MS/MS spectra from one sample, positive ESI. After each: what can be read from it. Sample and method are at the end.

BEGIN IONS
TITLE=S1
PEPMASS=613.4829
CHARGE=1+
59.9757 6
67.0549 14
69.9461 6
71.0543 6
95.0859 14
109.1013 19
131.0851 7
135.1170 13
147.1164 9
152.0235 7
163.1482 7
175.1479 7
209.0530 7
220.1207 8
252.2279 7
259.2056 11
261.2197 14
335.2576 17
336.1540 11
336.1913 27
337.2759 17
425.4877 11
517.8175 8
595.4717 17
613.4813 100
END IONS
Losses from the precursor: H2O to 595.4717. Assigned ions: 595.4717 C39H63O4+, 109.1013 C8H13+. The ion is C39H65O5+. Retention time: 9.1 min.

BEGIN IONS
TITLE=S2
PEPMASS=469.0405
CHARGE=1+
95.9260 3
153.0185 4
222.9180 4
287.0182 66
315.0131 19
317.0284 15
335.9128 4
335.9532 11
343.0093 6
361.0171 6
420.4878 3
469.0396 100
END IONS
Assigned ions: 317.0284 C15H9O8+, 153.0185 C7H5O4+. Ion C22H13O12+, likely [M+H]+ of C22H12O12; structure open. Confidence 0.71. Retention time: 4.6 min.

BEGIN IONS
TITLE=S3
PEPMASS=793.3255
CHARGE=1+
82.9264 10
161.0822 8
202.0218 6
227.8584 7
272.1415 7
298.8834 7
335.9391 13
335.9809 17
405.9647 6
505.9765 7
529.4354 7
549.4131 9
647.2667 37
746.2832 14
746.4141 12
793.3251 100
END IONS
Losses from the precursor: C6H10O4 to 647.2667. The ion is C37H54NaO17+. This ion alone may not settle the call. Retention time: 5.0 min.

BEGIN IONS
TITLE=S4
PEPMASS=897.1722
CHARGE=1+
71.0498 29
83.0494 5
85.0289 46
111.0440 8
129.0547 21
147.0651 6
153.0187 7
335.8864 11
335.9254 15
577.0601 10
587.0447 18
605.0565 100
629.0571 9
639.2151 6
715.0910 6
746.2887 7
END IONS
Main product ions: 605.0565 C29H17O15+, 587.0447 C29H15O14+, 577.0601 C28H17O14+, 129.0547 C6H9O3+, 85.0289 C4H5O2+, 71.0498 C4H7O+. Ion C41H37O23+, likely [M+H]+ of C41H36O23; structure open. Confidence 0.87. Retention time: 4.2 min.

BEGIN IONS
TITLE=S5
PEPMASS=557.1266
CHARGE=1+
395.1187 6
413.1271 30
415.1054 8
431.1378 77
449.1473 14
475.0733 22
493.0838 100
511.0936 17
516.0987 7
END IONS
Tentative composition C25H26NaO13+. This ion alone may not settle the call. Much of the strong signal is not assigned to this ion. Retention time: 6.6 min.

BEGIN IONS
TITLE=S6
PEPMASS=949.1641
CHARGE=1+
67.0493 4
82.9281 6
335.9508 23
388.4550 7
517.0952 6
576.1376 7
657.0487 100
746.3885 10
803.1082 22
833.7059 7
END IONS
Losses from the precursor: C6H10O4 to 803.1082. Ion C42H38NaO24+, likely [M+Na]+ of C42H38O24; structure open. This ion alone may not settle the call. Confidence 0.85. Retention time: 3.9 min.

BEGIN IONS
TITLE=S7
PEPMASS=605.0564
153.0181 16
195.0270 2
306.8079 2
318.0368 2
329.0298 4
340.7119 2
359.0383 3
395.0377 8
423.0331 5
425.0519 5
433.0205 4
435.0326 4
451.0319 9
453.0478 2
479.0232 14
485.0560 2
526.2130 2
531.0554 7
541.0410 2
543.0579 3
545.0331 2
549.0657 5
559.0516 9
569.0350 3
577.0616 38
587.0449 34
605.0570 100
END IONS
Losses from the precursor: H2O to 587.0449, CO to 577.0616, CH2O2 to 559.0516, C2H2O3 to 531.0554. Fragment formulas: 587.0449 C29H15O14+, 577.0616 C28H17O14+, 559.0516 C28H15O13+, 153.0181 C7H5O4+. Tentative composition C29H17O15+. Confidence 0.51. Retention time: 4.2 min.

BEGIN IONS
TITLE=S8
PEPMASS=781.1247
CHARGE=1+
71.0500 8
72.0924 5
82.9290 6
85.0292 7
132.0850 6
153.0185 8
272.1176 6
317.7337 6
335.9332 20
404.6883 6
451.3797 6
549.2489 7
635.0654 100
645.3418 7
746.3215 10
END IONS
Losses from the precursor: C6H10O4 to 635.0654. By mass alone: 85.0292 C4H5O2+, 71.0500 C4H7O+. Retention time: 4.1 min.

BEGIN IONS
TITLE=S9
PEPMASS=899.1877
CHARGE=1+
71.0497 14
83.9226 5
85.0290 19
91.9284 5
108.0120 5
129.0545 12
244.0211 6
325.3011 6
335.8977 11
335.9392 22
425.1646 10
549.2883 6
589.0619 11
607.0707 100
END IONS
Ion C41H39O23+, likely [M+H]+ of C41H38O23; structure open. This scan alone may not settle the call. Confidence 0.81. Retention time: 4.1 min.

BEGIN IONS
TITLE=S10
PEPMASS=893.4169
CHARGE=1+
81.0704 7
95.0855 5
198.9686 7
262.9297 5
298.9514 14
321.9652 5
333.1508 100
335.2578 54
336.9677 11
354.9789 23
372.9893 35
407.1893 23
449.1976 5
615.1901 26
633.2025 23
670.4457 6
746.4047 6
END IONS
By mass alone: 95.0855 C7H11+, 81.0704 C6H9+. Retention time: 8.5 min.

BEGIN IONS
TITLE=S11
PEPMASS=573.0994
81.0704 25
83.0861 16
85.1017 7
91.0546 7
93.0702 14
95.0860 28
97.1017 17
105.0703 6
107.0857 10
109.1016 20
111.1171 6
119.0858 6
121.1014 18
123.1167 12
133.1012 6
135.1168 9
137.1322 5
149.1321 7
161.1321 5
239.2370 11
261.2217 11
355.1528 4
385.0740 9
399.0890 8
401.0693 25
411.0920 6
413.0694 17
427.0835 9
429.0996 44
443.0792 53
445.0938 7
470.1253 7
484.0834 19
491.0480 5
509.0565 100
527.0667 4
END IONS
By mass alone: 121.1014 C9H13+, 109.1016 C8H13+, 97.1017 C7H13+, 95.0860 C7H11+, 81.0704 C6H9+. Retention time: 6.6 min.

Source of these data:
Source: Morella pensylvanica
Mass spectrometer: Orbitrap Fusion
Setting: botanical garden, adult live plants
Material: stem
Data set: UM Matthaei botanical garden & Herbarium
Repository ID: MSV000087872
